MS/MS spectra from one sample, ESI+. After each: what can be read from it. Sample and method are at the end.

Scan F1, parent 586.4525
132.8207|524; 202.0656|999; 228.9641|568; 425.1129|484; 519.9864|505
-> Tentative composition C29H64NO10+. A better scan would help confirm this. Much of the strong signal is not assigned to this ion. Eluted at 26.3 min. Energy setting: 23.

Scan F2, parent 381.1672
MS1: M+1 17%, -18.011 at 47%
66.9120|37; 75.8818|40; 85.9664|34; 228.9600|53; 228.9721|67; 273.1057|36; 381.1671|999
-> Tentative composition C21H26NaO5+. Another ion of the same compound would help confirm this. Eluted at 26.3 min. Energy setting: 23.

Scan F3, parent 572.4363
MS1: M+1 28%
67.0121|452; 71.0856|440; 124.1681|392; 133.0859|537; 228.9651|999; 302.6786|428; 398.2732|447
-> Tentative composition C28H62NO10+. Much of the strong signal is not assigned to this ion. Eluted at 26.3 min. Energy setting: 23.

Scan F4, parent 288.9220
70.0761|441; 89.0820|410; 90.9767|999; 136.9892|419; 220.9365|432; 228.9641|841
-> Reads as inorganic or metal-containing ion. A better scan would help confirm this. Estimated probability 0.78. Eluted at 26.3 min. Energy setting: 23.

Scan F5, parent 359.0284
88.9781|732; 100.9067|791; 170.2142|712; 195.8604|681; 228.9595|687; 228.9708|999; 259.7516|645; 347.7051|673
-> Reads as inorganic or metal-containing ion. Estimated probability 0.65. The spectrum may be mixed. Eluted at 26.3 min. Energy setting: 23.

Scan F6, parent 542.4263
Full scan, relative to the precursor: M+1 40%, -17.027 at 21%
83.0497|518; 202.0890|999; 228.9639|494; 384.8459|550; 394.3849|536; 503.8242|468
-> Composition C27H60NO9+; not identified further. A better scan would help confirm this. Much of the strong signal is not assigned to this ion. Eluted at 26.3 min. Energy setting: 23.

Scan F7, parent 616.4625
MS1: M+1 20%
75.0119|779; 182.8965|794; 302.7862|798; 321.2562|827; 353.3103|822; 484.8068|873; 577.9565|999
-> Tentative composition C30H66NO11+. A better scan would help confirm this. Much of the strong signal is not assigned to this ion. Eluted at 26.3 min. Energy setting: 23.

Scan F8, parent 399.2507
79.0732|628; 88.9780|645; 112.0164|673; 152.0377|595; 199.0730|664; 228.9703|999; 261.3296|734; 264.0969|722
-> Tentative composition C18H40O7P+. The spectrum may be mixed. Eluted at 26.3 min. Energy setting: 23.

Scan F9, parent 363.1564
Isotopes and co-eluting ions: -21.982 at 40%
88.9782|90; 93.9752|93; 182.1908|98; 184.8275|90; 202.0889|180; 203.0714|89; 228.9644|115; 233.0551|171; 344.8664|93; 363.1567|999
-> Tentative composition C21H24NaO4+. Another ion of the same compound would help confirm this. Eluted at 26.4 min. Energy setting: 23.

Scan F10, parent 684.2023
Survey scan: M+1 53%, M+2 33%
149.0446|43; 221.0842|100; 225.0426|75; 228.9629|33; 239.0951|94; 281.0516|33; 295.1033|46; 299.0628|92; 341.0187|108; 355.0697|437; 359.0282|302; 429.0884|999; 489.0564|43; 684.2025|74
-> Reads as siloxane background ion. Estimated probability 0.95. Eluted at 26.4 min. Energy setting: 23.

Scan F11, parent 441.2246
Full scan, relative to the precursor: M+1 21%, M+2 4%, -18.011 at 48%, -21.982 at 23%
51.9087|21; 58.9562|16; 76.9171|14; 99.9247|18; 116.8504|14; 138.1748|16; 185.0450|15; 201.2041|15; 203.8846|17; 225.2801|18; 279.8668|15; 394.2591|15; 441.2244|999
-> Tentative composition C24H34NaO6+. Another ion of the same compound would help confirm this. Eluted at 26.4 min. Energy setting: 23.

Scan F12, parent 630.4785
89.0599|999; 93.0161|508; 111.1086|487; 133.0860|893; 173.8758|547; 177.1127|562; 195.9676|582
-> C31H68NO11+; most likely C31H64O11 as [M+NH4]+. No structure assigned. Estimated probability 0.74. Eluted at 26.4 min. Energy setting: 23.
Structure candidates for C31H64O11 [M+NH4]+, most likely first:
CCCCCCCCCCCOCCOCCOCCOCCOCCOCCOCCOCCOCCOCCO, p=16%
CCCCCC(CCCCC)OCCOCCOCCOCCOCCOCCOCCOCCOCCOCCO, p=4%
CCCCCCCOCCOCCOCCOCCOCCOCCOCCOCCOCCOCCOCCCC, p=3%
CCCCCCOCCOCCOCCOCCOCCOCCOCCOCCOCCOCCOCCCCC, p=3%
not listed, p=74%
Peak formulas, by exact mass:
m/z 177.1127 C8H17O4+
m/z 133.0860 C6H13O3+
m/z 89.0599 C4H9O2+

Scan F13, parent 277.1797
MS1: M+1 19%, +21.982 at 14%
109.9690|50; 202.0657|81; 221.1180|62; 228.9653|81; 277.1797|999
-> Composition C17H25O3+; not identified further. A better scan would help confirm this. Eluted at 26.4 min. Energy setting: 23.

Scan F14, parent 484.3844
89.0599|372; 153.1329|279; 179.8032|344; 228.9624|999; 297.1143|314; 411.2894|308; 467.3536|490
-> Composition C24H54NO8+; not identified further. A better scan would help confirm this. The spectrum may be mixed. Eluted at 26.4 min. Energy setting: 23.

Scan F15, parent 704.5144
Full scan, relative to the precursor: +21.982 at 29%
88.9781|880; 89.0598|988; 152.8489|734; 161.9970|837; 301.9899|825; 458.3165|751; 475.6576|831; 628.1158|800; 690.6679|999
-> Tentative composition C34H74NO13+. A better scan would help confirm this. Much of the strong signal is not assigned to this ion. Eluted at 26.4 min. Energy setting: 23.

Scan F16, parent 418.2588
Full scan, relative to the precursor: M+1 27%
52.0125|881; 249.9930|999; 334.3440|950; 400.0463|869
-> Tentative composition C24H36NO5+. Another ion of the same compound would help confirm this. Much of the strong signal is not assigned to this ion. Eluted at 26.4 min. Energy setting: 23.

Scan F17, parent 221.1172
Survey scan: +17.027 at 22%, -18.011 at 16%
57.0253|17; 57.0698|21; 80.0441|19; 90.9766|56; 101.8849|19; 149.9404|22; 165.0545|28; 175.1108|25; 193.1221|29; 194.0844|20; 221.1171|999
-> Tentative composition C13H17O3+. Eluted at 26.4 min. Energy setting: 23.

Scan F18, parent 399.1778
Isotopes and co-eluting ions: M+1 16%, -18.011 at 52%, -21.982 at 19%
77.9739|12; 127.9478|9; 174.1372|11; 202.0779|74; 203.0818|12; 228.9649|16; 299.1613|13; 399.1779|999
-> Tentative composition C21H28NaO6+. A better scan would help confirm this. Estimated probability 0.84. Eluted at 26.4 min. Energy setting: 23.
Peak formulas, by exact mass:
m/z 399.1779 C21H28NaO6+ precursor
m/z 299.1613 C17H24NaO3+
m/z 202.0779 C16H10+•

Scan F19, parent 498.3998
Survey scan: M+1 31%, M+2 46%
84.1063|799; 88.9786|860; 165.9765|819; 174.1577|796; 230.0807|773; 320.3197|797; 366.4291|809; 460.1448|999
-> Composition C25H56NO8+; not identified further. A better scan would help confirm this. Eluted at 26.4 min. Energy setting: 23.

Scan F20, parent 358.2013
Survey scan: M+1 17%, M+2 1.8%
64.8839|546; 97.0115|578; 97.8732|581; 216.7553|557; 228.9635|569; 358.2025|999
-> Composition C21H28NO4+; not identified further. A better scan would help confirm this. Eluted at 26.4 min. Energy setting: 23.

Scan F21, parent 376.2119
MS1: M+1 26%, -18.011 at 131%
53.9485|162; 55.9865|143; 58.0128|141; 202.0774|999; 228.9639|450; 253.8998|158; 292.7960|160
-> Tentative composition C21H30NO5+. Another ion of the same compound would help confirm this. Much of the strong signal is not assigned to this ion. Eluted at 26.5 min. Energy setting: 23.

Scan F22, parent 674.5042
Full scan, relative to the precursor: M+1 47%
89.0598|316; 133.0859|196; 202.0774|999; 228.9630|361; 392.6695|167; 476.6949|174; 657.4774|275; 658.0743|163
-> C33H72NO12+; most likely C33H68O12 as [M+NH4]+. No structure assigned. Class: Organooxygen compounds. A better scan would help confirm this. Estimated probability 0.90. Eluted at 26.5 min. Energy setting: 23.
Structure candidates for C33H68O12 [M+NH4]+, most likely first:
CCCCCCCCCCCOCCOCCOCCOCCOCCOCCOCCOCCOCCOCCOCCO, p=46%
not listed, p=54%
Peak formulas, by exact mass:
m/z 657.4774 C33H69O12+
m/z 202.0774 C16H10+•
m/z 133.0859 C6H13O3+
m/z 89.0598 C4H9O2+

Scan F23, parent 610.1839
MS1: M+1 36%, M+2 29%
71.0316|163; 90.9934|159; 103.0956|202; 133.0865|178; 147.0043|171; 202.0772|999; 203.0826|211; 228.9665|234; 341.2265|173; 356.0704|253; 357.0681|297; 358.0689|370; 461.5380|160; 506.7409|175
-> Reads as siloxane background ion. A better scan would help confirm this. Estimated probability 0.93. Eluted at 26.5 min. Energy setting: 23.

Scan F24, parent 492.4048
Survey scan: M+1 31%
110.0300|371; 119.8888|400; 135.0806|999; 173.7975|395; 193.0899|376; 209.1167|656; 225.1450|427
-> Tentative composition C30H54NO4+. Eluted at 26.5 min. Energy setting: 23.

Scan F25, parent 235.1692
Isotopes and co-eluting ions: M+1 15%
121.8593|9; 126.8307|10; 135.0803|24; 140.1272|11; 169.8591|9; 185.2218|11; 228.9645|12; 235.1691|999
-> Tentative composition C15H23O2+. Eluted at 26.5 min. Energy setting: 23.

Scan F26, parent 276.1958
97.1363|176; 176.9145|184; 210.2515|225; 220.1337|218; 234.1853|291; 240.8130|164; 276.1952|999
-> Tentative composition C17H26NO2+. Eluted at 26.5 min. Energy setting: 23.

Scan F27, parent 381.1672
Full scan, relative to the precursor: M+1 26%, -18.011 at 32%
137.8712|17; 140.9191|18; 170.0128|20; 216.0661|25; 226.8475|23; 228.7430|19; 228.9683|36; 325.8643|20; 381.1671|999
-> Tentative composition C21H26NaO5+. Another ion of the same compound would help confirm this. Eluted at 26.5 min. Energy setting: 23.

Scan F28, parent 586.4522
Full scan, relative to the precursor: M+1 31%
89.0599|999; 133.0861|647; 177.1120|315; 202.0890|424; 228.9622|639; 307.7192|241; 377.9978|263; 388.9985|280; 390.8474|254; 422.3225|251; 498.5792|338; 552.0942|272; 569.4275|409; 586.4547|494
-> Tentative composition C29H64NO10+. Much of the strong signal is not assigned to this ion. Eluted at 26.5 min. Energy setting: 23.

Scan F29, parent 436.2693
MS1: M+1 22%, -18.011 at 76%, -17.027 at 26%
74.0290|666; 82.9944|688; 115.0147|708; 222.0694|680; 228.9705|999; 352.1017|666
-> Tentative composition C24H38NO6+. A better scan would help confirm this. Much of the strong signal is not assigned to this ion. Eluted at 26.5 min. Energy setting: 23.

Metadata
Source: Homo sapiens
MS platform: Thermo Orbitrap Exploris 240
Preparation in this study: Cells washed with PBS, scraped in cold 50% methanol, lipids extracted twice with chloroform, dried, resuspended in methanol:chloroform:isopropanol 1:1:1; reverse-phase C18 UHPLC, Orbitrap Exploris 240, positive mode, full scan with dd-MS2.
Treatment: mock infection
Strain: HFF-hTERT fibroblasts
Time: 48 hours post infection
Material: cultured fibroblast cells
Sample metadata: infection status: Uninfected
Study: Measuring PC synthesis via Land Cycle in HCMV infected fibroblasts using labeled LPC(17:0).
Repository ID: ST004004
